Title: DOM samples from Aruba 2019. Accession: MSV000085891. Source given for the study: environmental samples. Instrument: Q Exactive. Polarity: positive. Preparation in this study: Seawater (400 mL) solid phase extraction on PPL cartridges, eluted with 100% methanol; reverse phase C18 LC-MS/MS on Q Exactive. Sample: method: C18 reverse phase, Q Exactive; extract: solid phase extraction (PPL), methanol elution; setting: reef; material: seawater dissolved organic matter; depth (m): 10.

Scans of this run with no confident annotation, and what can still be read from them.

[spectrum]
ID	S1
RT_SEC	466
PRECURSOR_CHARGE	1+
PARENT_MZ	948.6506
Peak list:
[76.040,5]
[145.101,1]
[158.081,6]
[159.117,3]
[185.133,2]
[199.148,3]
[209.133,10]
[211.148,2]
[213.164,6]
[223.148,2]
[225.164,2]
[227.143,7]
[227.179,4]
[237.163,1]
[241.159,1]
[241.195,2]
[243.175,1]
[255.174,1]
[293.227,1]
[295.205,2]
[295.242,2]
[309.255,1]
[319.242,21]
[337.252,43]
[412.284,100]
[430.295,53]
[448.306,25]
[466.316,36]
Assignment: Tentatively glycocholic acid, CC(CCC(=O)NCC(=O)O)C1CCC2C3C(O)CC4CC(O)CCC4(C)C3CC(O)C12C (C26H43NO6, [2M+NH4]+). Class: Steroids and steroid derivatives. Another ion of the same compound would help confirm this.
Peak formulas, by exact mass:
76.040 C2H6NO2+
158.081 C7H12NO3+
209.133 C16H17+
213.164 C16H21+
227.143 C16H19O+
319.242 C24H31+
337.252 C24H33O+
412.284 C26H38NO3+
430.295 C26H40NO4+
448.306 C26H42NO5+
466.316 C26H44NO6+

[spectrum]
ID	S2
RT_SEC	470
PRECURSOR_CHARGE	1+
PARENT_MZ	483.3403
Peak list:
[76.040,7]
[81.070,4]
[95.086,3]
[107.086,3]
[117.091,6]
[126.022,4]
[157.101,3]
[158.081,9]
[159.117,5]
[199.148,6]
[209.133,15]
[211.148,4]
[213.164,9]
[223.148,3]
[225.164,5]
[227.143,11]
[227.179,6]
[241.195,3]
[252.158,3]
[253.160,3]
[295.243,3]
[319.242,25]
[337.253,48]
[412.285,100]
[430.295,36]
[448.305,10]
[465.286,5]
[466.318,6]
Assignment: Likely glycocholic acid, CC(CCC(=O)NCC(=O)O)C1CCC2C3C(O)CC4CC(O)CCC4(C)C3CC(O)C12C (C26H43NO6, [M+NH4]+). Class: Steroids and steroid derivatives.
Peak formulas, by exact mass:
76.040 C2H6NO2+
117.091 C6H13O2+
158.081 C7H12NO3+
159.117 C12H15+
199.148 C15H19+
209.133 C16H17+
211.148 C16H19+
213.164 C16H21+
225.164 C17H21+
227.143 C16H19O+
319.242 C24H31+ (loss of C2H16N2O6)
337.253 C24H33O+ (loss of C2H14N2O5)
412.285 C26H38NO3+ (loss of H9NO3)
430.295 C26H40NO4+ (loss of 2 H2O + NH3)
466.318 C26H44NO6+ (loss of NH3)
Candidates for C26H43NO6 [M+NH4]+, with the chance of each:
glycocholic acid, CC(CCC(=O)NCC(=O)O)C1CCC2C3C(O)CC4CC(O)CCC4(C)C3CC(O)C12C: 0.71
glycohyocholic acid, CC(CCC(=O)NCC(=O)O)C1CCC2C3C(O)C(O)C4CC(O)CCC4(C)C3CCC12C: 0.06
CC(CCC(=O)NCC(=O)O)C1CCC2C3(O)CCC4CC(O)CCC4(C)C3CC(O)C12C: 0.03
none of these: 0.20

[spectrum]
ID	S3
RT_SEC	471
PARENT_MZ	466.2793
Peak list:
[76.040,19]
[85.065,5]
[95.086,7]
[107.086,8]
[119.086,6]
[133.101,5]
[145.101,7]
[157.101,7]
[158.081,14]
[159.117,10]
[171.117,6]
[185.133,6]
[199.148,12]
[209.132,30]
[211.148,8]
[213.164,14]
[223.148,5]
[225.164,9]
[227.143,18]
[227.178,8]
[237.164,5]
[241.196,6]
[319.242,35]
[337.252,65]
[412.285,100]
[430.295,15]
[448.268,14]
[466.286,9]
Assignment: Tentative composition C25H40NO7+. The call may need more than this one scan.
Peak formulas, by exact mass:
85.065 C5H9O+
95.086 C7H11+
107.086 C8H11+
119.086 C9H11+
133.101 C10H13+
145.101 C11H13+
157.101 C12H13+
158.081 C7H12NO3+
159.117 C12H15+
171.117 C13H15+
185.133 C14H17+
199.148 C15H19+
209.132 C16H17+
211.148 C16H19+
213.164 C16H21+
223.148 C17H19+
225.164 C17H21+
227.143 C16H19O+
237.164 C18H21+
241.196 C18H25+
319.242 C24H31+ (loss of CH9NO7)
337.252 C24H33O+ (loss of CH7NO6)
466.286 C25H40NO7+ (precursor)

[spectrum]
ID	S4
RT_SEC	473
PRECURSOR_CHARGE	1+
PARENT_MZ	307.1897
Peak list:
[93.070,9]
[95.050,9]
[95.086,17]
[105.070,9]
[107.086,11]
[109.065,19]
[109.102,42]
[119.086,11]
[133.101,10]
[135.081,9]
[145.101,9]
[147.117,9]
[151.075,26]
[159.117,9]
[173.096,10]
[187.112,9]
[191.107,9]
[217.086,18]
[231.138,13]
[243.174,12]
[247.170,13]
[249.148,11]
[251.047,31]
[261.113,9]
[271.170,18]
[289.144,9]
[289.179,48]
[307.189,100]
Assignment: Ion formula C18H27O4+; adduct and structure open.
Peak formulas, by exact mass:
93.070 C7H9+
95.050 C6H7O+
95.086 C7H11+
105.070 C8H9+
107.086 C8H11+
109.065 C7H9O+ (loss of C11H18O3)
109.102 C8H13+ (loss of C10H14O4)
119.086 C9H11+ (loss of C9H16O4)
133.101 C10H13+ (loss of C8H14O4)
135.081 C9H11O+ (loss of C9H16O3)
145.101 C11H13+ (loss of C7H14O4)
147.117 C11H15+ (loss of C7H12O4)
151.075 C9H11O2+ (loss of C9H16O2)
159.117 C12H15+ (loss of C6H12O4)
173.096 C12H13O+ (loss of C6H14O3)
187.112 C13H15O+ (loss of C5H12O3)
191.107 C12H15O2+ (loss of C6H12O2)
231.138 C15H19O2+ (loss of C3H8O2)
243.174 C17H23O+ (loss of CH2O2 + H2O)
247.170 C16H23O2+ (loss of C2H4O2)
249.148 C15H21O3+ (loss of C3H6O)
271.170 C18H23O2+ (loss of 2 H2O)
307.189 C18H27O4+ (precursor)

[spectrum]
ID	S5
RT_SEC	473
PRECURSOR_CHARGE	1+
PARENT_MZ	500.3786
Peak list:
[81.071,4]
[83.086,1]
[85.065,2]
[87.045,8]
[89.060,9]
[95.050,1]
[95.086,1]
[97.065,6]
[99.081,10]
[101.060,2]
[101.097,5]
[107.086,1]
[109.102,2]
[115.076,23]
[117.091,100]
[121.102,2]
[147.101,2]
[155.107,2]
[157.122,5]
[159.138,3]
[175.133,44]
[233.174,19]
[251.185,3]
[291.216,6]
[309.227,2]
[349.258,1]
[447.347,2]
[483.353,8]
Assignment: Likely PPG (8), CC(O)COC(C)COC(C)COC(C)COC(C)COC(C)COC(C)COC(C)CO (C24H50O9, [M+NH4]+). Class: Organooxygen compounds.
Peak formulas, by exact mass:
81.071 C6H9+
87.045 C4H7O2+
89.060 C4H9O2+
97.065 C6H9O+
99.081 C6H11O+
101.097 C6H13O+
115.076 C6H11O2+
117.091 C6H13O2+
157.122 C9H17O2+
175.133 C9H19O3+
233.174 C12H25O4+
483.353 C24H51O9+ (loss of NH3)
Candidates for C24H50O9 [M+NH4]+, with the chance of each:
PPG (8), CC(O)COC(C)COC(C)COC(C)COC(C)COC(C)COC(C)COC(C)CO: 0.76
OCCCOCCCOCCCOCCCOCCCOCCCOCCCOCCCO: 0.05
CC(O)COC(C)COC(C)COC(C)COCC(C)OCC(C)OCC(C)OCC(C)O: 0.04
none of these: 0.15

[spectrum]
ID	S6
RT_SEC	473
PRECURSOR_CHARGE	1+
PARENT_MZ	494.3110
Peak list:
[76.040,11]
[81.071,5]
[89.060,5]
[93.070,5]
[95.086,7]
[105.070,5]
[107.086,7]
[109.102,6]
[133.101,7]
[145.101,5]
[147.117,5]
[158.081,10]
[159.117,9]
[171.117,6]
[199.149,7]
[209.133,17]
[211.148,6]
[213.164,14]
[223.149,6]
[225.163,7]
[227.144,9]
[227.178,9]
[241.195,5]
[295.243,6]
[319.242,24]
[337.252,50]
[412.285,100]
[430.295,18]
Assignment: Ion C27H44NO7+, likely [M+H]+ of C27H43NO7; structure open. Class: Steroids and steroid derivatives.
Peak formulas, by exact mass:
76.040 C2H6NO2+
81.071 C6H9+
93.070 C7H9+
95.086 C7H11+
105.070 C8H9+
107.086 C8H11+
109.102 C8H13+
133.101 C10H13+
145.101 C11H13+
147.117 C11H15+
158.081 C7H12NO3+
159.117 C12H15+
171.117 C13H15+
199.149 C15H19+
209.133 C16H17+
211.148 C16H19+
213.164 C16H21+
223.149 C17H19+
225.163 C17H21+
227.144 C16H19O+
241.195 C18H25+
295.243 C22H31+ (loss of C5H13NO7)
319.242 C24H31+ (loss of C3H13NO7)
337.252 C24H33O+ (loss of C3H11NO6)
412.285 C26H38NO3+ (loss of CH6O4)
430.295 C26H40NO4+ (loss of CH2O2 + H2O)
Candidates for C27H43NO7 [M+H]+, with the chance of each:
CC(CCC(=O)NCC(=O)O)C1CCC2C3C(O)CC4CC(OC=O)CCC4(C)C3CC(O)C12C (in silico): 0.07
CC(CCC(=O)NCC(=O)O)C1CCC2C3C(OC=O)CC4CC(O)CCC4(C)C3CC(O)C12C (in silico): 0.03
none of these: 0.90

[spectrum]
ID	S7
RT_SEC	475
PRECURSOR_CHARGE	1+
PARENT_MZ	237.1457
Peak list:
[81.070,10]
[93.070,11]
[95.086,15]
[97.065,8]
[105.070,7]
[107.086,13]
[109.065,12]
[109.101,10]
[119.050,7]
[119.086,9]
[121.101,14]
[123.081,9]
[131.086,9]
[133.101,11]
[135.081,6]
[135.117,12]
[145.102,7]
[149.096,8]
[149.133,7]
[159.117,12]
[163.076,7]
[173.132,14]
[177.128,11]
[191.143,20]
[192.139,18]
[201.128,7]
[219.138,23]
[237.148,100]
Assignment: Tentative composition C12H22NaO3+. The call may need more than this one scan.
Peak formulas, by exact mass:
81.070 C6H9+ (loss of C6H13NaO3)
93.070 C7H9+ (loss of C5H13NaO3)
95.086 C7H11+ (loss of C5H11NaO3)
97.065 C6H9O+ (loss of C6H13NaO2)
105.070 C8H9+ (loss of C4H13NaO3)
107.086 C8H11+ (loss of C4H11NaO3)
109.065 C7H9O+ (loss of C5H13NaO2)
109.101 C8H13+ (loss of C4H9NaO3)
119.086 C9H11+ (loss of C3H11NaO3)
121.101 C9H13+ (loss of C3H9NaO3)
123.081 C8H11O+ (loss of C4H11NaO2)
131.086 C10H11+ (loss of C2H11NaO3)
133.101 C10H13+ (loss of C2H9NaO3)
135.081 C9H11O+ (loss of C3H11NaO2)
135.117 C10H15+ (loss of C2H7NaO3)
145.102 C11H13+ (loss of CH9NaO3)
149.096 C10H13O+ (loss of C2H9NaO2)
149.133 C11H17+ (loss of CH5NaO3)
159.117 C12H15+ (loss of H7NaO3)
177.128 C12H17O+ (loss of H5NaO2)
237.148 C12H22NaO3+ (precursor)

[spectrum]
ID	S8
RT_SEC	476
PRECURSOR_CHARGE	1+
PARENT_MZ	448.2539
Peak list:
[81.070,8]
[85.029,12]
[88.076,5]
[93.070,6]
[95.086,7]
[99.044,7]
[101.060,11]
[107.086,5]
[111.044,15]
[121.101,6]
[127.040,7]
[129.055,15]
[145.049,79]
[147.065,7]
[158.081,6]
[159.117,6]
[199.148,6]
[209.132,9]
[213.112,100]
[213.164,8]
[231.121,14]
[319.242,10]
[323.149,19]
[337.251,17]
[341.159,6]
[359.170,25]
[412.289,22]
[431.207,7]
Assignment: Tentative composition C21H38NO9+. Another ion of the same compound would help confirm this.
Peak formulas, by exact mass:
81.070 C6H9+
85.029 C4H5O2+
88.076 C4H10NO+
93.070 C7H9+
95.086 C7H11+
99.044 C5H7O2+
101.060 C5H9O2+
107.086 C8H11+
111.044 C6H7O2+
121.101 C9H13+
127.040 C6H7O3+
129.055 C6H9O3+
145.049 C6H9O4+
147.065 C6H11O4+
158.081 C7H12NO3+
159.117 C12H15+
199.148 C15H19+
209.132 C16H17+
213.112 C11H17O4+
213.164 C16H21+
359.170 C17H27O8+ (loss of C4H11NO)

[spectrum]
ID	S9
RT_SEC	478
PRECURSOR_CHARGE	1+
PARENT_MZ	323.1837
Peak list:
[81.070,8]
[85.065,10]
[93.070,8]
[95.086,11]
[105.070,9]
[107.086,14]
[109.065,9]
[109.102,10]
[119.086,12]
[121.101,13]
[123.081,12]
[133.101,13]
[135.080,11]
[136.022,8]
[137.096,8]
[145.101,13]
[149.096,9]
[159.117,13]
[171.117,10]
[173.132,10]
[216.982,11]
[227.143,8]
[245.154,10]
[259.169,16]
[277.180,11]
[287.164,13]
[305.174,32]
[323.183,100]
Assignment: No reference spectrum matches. No confident formula. Precursor loses H2O to 305.174, 2 H2O to 287.164, CH2O2 to 277.180, CH2O2 + H2O to 259.169. Small ions: 173.132 C13H17+, 171.117 C13H15+, 159.117 C12H15+, 149.096 C10H13O+, 137.096 C9H13O+, 135.080 C9H11O+, 133.101 C10H13+, 123.081 C8H11O+, 119.086 C9H11+, 109.102 C8H13+, 109.065 C7H9O+, 107.086 C8H11+, 105.070 C8H9+, 95.086 C7H11+, 93.070 C7H9+, 85.065 C5H9O+, 81.070 C6H9+.

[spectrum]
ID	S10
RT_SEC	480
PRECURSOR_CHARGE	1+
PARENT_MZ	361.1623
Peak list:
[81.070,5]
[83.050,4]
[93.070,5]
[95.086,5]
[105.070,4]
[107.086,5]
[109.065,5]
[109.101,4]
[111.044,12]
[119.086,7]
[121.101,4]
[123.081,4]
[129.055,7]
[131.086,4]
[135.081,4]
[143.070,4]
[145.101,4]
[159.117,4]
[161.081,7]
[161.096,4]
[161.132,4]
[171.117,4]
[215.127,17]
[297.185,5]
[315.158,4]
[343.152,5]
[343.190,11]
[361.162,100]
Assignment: Ion C18H26NaO6+, likely [M+Na]+ of C18H26O6; structure open.
Peak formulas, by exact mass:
81.070 C6H9+
83.050 C5H7O+
93.070 C7H9+
95.086 C7H11+
105.070 C8H9+
107.086 C8H11+
109.065 C7H9O+
109.101 C8H13+
111.044 C6H7O2+
119.086 C9H11+
121.101 C9H13+
123.081 C8H11O+
129.055 C6H9O3+
131.086 C10H11+
135.081 C9H11O+
143.070 C7H11O3+
145.101 C11H13+
159.117 C12H15+
161.081 C7H13O4+
161.096 C11H13O+
161.132 C12H17+
171.117 C13H15+ (loss of C5H11NaO6)
343.152 C18H24NaO5+ (loss of H2O)
361.162 C18H26NaO6+ (precursor)

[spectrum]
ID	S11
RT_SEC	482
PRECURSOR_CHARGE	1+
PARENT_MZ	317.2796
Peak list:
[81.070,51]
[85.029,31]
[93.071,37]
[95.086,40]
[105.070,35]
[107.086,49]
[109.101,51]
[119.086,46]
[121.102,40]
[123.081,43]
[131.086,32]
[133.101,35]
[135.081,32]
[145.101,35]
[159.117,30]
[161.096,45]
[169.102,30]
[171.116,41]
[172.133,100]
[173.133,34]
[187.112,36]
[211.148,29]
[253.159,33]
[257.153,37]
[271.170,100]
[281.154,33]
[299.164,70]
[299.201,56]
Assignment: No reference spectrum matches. No confident formula. Small ions: 172.133 C9H18NO2+, 109.101 C8H13+, 107.086 C8H11+, 105.070 C8H9+, 95.086 C7H11+, 81.070 C6H9+.

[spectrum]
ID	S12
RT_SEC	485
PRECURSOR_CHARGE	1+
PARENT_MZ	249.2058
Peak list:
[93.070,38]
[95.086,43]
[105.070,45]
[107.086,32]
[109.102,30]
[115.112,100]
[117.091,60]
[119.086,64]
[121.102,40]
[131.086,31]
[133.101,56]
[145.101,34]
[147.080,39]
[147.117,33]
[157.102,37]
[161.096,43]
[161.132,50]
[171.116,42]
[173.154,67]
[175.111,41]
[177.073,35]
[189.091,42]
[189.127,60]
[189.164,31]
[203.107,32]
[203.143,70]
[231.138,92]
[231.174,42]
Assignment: Tentative composition C13H29O4+. This scan alone may not settle the call.

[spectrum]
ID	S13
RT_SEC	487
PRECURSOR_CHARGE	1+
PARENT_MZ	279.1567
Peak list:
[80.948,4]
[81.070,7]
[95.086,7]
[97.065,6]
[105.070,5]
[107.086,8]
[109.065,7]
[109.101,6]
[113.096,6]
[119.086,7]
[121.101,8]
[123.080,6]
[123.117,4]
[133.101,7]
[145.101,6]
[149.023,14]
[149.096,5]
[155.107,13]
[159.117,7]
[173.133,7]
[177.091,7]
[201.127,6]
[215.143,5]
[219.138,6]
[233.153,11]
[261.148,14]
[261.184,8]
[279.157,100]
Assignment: Ion formula C14H24NaO4+; adduct and structure open. Another ion of the same compound would help confirm this.
Peak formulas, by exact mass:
81.070 C6H9+ (loss of C8H15NaO4)
95.086 C7H11+ (loss of C7H13NaO4)
97.065 C6H9O+ (loss of C8H15NaO3)
105.070 C8H9+ (loss of C6H15NaO4)
107.086 C8H11+ (loss of C6H13NaO4)
109.065 C7H9O+ (loss of C7H15NaO3)
109.101 C8H13+ (loss of C6H11NaO4)
113.096 C7H13O+ (loss of C7H11NaO3)
119.086 C9H11+ (loss of C5H13NaO4)
121.101 C9H13+ (loss of C5H11NaO4)
123.080 C8H11O+ (loss of C6H13NaO3)
123.117 C9H15+ (loss of C5H9NaO4)
133.101 C10H13+ (loss of C4H11NaO4)
145.101 C11H13+ (loss of C3H11NaO4)
149.096 C10H13O+ (loss of C4H11NaO3)
155.107 C9H15O2+ (loss of C5H9NaO2)
159.117 C12H15+ (loss of C2H9NaO4)
173.133 C13H17+ (loss of CH7NaO4)
177.091 C11H13O2+ (loss of C3H11NaO2)
201.127 C14H17O+ (loss of H7NaO3)
219.138 C14H19O2+ (loss of H5NaO2)
279.157 C14H24NaO4+ (precursor)

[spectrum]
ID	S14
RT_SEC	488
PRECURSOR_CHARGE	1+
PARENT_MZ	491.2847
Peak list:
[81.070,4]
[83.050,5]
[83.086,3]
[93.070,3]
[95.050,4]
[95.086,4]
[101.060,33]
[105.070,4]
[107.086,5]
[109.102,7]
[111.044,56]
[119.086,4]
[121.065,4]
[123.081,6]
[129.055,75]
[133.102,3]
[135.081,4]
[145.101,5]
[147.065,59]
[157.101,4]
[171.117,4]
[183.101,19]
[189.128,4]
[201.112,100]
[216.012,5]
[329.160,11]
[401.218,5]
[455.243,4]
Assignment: Likely O=C(CCCCC(=O)OCCCCOC(=O)CCCCC(=O)OCCCCO)OCCCCO (C24H42O10, [M+H]+).
Peak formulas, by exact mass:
81.070 C6H9+
83.050 C5H7O+
95.086 C7H11+
101.060 C5H9O2+
105.070 C8H9+
107.086 C8H11+
109.102 C8H13+
111.044 C6H7O2+
119.086 C9H11+
121.065 C8H9O+
123.081 C8H11O+
129.055 C6H9O3+
145.101 C11H13+
147.065 C6H11O4+
183.101 C10H15O3+
201.112 C10H17O4+
329.160 C16H25O7+ (loss of C8H18O3)
401.218 C20H33O8+ (loss of C4H10O2)
Candidates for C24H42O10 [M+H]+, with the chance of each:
O=C(CCCCC(=O)OCCCCOC(=O)CCCCC(=O)OCCCCO)OCCCCO: 0.70
none of these: 0.30

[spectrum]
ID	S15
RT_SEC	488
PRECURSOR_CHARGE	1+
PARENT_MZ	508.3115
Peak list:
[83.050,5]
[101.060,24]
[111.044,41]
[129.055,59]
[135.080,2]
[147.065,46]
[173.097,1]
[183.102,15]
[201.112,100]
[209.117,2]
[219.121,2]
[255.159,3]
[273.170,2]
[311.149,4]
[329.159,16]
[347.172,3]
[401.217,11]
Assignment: Likely O=C(CCCCC(=O)OCCCCOC(=O)CCCCC(=O)OCCCCO)OCCCCO (C24H42O10, [M+NH4]+).
Peak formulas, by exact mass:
83.050 C5H7O+
101.060 C5H9O2+
111.044 C6H7O2+
129.055 C6H9O3+
147.065 C6H11O4+
183.102 C10H15O3+
201.112 C10H17O4+
Candidates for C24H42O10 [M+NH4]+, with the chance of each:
O=C(CCCCC(=O)OCCCCOC(=O)CCCCC(=O)OCCCCO)OCCCCO: 0.78
none of these: 0.22

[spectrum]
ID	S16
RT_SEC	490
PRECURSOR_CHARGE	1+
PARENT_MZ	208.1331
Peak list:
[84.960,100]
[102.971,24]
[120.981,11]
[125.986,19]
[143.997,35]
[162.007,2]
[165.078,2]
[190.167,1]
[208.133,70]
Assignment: Tentative composition C12H18NO2+. Some main peaks are unassigned, so the spectrum may be mixed.

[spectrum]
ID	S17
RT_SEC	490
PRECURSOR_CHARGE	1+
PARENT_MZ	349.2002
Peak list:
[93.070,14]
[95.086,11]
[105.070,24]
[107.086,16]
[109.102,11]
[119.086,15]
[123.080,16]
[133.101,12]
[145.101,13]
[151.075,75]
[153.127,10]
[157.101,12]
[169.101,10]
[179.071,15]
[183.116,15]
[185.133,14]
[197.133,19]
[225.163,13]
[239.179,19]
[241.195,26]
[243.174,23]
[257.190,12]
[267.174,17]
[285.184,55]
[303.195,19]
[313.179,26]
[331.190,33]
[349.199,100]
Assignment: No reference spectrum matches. No confident formula. Precursor loses H2O to 331.190, CH2O2 to 303.195, CH2O2 + H2O to 285.184. Small ions: 169.101 C13H13+, 157.101 C12H13+, 153.127 C10H17O+, 145.101 C11H13+, 133.101 C10H13+, 123.080 C8H11O+, 119.086 C9H11+, 109.102 C8H13+, 107.086 C8H11+, 105.070 C8H9+, 95.086 C7H11+, 93.070 C7H9+.

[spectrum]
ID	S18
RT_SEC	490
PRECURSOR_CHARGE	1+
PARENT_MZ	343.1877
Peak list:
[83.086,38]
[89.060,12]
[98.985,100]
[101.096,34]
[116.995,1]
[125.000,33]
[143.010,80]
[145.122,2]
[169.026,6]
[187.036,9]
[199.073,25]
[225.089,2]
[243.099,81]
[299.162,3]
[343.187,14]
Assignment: Tentatively bis(2-butoxyethyl) 2-hydroxyethyl phosphate, CCCCOCCOP(=O)(OCCO)OCCOCCCC (C14H31O7P, [M+H]+). Class: Organic phosphoric acids and derivatives.
Peak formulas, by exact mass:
83.086 C6H11+
89.060 C4H9O2+
98.985 H4O4P+
101.096 C6H13O+
125.000 C2H6O4P+
143.010 C2H8O5P+
169.026 C4H10O5P+ (loss of C10H22O2)
187.036 C4H12O6P+ (loss of C10H20O)
199.073 C6H16O5P+ (loss of C8H16O2)
243.099 C8H20O6P+ (loss of C6H12O)
343.187 C14H32O7P+ (precursor)
Candidates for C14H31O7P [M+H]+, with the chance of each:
bis(2-butoxyethyl) 2-hydroxyethyl phosphate, CCCCOCCOP(=O)(OCCO)OCCOCCCC: 0.63
CCCCOCCOCCOP(=O)(O)OCCOCCCC (in silico): 0.05
none of these: 0.32

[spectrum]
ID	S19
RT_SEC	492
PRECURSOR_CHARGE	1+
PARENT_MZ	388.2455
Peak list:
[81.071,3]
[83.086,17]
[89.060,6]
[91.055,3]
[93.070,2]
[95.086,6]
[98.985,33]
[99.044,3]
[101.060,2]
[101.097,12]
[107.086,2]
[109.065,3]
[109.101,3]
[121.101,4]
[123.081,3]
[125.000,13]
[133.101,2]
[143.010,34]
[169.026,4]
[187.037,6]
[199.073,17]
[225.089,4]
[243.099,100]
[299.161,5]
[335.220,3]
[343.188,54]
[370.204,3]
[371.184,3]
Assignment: Ion C16H39NO7P+, likely [M+NH4]+ of C16H35O7P; structure open. Class: Organic phosphoric acids and derivatives.
Peak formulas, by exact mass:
83.086 C6H11+
89.060 C4H9O2+
95.086 C7H11+
98.985 H4O4P+
101.097 C6H13O+
121.101 C9H13+
125.000 C2H6O4P+
143.010 C2H8O5P+
169.026 C4H10O5P+
187.037 C4H12O6P+
199.073 C6H16O5P+ (loss of C10H23NO2)
243.099 C8H20O6P+ (loss of C8H19NO)
343.188 C14H32O7P+ (loss of C2H7N)
Candidates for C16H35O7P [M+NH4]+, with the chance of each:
CCCCOCCOP(=O)(OCCOCC)OCCOCCCC (in silico): 0.10
none of these: 0.90
